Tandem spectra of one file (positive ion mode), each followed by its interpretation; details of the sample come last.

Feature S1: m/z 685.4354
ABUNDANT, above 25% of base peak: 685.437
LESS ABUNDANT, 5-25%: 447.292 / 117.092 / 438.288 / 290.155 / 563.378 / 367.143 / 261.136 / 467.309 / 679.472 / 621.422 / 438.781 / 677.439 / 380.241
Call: Tentative composition C42H63NaO4P+. This ion alone may not settle the call. Retention time: 11.4 min.

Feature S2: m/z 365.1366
ABUNDANT, above 25% of base peak: 365.137 [C20H22NaO5+ (precursor)]
LESS ABUNDANT, 5-25%: 243.099 / 105.034 [C7H5O+]
LOW ABUNDANCE, below 5%: 163.075 / 363.221 / 363.179
Call: Tentative composition C20H22NaO5+. Retention time: 11.5 min.

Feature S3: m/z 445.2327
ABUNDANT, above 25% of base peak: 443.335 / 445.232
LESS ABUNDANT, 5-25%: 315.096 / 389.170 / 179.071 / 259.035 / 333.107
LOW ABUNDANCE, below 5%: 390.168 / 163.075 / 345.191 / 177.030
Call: Tentative composition C20H39NaO7P+. Retention time: 11.6 min.

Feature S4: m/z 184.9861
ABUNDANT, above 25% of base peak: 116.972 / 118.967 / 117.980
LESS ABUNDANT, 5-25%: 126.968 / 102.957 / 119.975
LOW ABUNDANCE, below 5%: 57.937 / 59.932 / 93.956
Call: Likely inorganic or metal-containing ion. Retention time: 11.7 min.

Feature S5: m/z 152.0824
ABUNDANT, above 25% of base peak: 110.071 [C5H8N3+ loss of C2H2O] / 122.085 / 96.081 [C6H10N+ loss of CN2O] / 93.045 [C5H5N2+ loss of C2H5NO] / 124.087 [C6H10N3+ loss of CO] / 123.093 / 136.097 / 125.109 / 107.071 / 83.058 / 108.069 / 80.052 / 109.077 [C6H9N2+ loss of HNCO] / 111.055 [C5H7N2O+ loss of C2H3N]
Call: C7H10N3O+; most likely C7H9N3O as [M+H]+. No structure assigned. Retention time: 12.1 min.
Possible structures for C7H11N3O2 [M+H-H2O]+ (probability): 1-Methyl-L-histidine, Cn1cnc(CC(N)C(=O)O)c1 0.17; none of these 0.83

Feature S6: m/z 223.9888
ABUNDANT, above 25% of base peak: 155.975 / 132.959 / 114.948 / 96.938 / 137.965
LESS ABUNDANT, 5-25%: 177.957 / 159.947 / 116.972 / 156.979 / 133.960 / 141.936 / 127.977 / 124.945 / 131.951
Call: Likely inorganic or metal-containing ion. Retention time: 12.1 min.

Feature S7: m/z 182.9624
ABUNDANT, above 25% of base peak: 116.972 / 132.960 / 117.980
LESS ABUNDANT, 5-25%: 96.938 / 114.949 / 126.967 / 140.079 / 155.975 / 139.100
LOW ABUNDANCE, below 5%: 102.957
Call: Likely inorganic or metal-containing ion. Retention time: 12.1 min.

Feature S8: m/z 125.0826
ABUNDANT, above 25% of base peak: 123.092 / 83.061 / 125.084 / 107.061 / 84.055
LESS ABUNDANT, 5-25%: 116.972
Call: Tentative composition C5H9N4+. Retention time: 12.2 min.

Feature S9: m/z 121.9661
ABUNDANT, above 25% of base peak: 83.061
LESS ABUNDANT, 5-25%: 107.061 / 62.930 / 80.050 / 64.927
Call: Likely inorganic or metal-containing ion. This scan alone may not settle the call. Retention time: 12.2 min.

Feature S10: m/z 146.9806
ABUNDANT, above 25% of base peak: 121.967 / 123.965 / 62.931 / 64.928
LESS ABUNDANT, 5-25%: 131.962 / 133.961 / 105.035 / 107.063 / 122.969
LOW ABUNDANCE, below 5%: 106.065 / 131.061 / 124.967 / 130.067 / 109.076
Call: Likely inorganic or metal-containing ion. Retention time: 12.2 min.

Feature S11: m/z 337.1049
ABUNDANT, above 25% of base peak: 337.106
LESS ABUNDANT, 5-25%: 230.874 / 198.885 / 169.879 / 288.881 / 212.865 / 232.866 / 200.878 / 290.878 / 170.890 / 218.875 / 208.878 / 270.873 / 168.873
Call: Tentative composition C18H18NaO5+. This scan alone may not settle the call. Some main peaks are unassigned, so the spectrum may be mixed. Retention time: 12.2 min.

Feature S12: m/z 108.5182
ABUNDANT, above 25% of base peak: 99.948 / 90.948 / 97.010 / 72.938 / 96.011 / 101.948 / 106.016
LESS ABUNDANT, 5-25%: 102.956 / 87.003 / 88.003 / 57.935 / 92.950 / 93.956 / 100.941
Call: Likely inorganic or metal-containing ion. This scan alone may not settle the call. Retention time: 12.2 min.

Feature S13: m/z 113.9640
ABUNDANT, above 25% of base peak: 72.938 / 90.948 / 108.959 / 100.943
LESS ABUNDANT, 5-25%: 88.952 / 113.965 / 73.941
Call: Likely inorganic or metal-containing ion. Retention time: 12.4 min.

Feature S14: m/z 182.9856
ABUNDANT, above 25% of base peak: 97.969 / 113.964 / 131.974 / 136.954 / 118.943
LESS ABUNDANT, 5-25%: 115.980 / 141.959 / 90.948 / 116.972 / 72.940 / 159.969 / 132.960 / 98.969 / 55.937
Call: Likely inorganic or metal-containing ion. Retention time: 12.5 min.

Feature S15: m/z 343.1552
ABUNDANT, above 25% of base peak: 105.034 [C7H5O+] / 163.076 [C10H11O2+]
LESS ABUNDANT, 5-25%: 164.079 / 149.060 [C9H9O2+]
LOW ABUNDANCE, below 5%: 106.037 / 95.051
Call: [M+H]+ of C20H22O5; best candidate, uncertain: Di(propylene glycol) dibenzoate, CC(COCC(C)OC(=O)c1ccccc1)OC(=O)c1ccccc1. Class: Benzene and substituted derivatives. Retention time: 12.5 min.
Possible structures for C20H22O5 [M+H]+ (probability): Di(propylene glycol) dibenzoate, CC(COCC(C)OC(=O)c1ccccc1)OC(=O)c1ccccc1 0.60; 2-(2-benzoyloxypropoxy)propyl benzoate, CC(COC(=O)c1ccccc1)OCC(C)OC(=O)c1ccccc1 0.11; 3-(3-benzoyloxypropoxy)propyl benzoate, O=C(OCCCOCCCOC(=O)c1ccccc1)c1ccccc1 0.10; 2-(1-benzoyloxypropan-2-yloxy)propyl benzoate, CC(COC(=O)c1ccccc1)OC(C)COC(=O)c1ccccc1 0.09; none of these 0.10

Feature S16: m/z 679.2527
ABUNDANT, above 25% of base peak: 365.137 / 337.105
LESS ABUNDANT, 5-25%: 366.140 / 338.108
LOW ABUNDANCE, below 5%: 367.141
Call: Candidate ion formulas, none certain: C40H39O10+ (96% of fragment height). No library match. Retention time: 12.5 min.

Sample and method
Species: Homo sapiens
Acquired on: maXis
Preparation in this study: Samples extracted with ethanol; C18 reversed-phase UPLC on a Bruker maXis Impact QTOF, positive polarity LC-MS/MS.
Sample metadata: method: C18 RP-UPLC maXis Impact positive mode; material: oral cavity swab; clinical group: healthy late preterm infant
Accession: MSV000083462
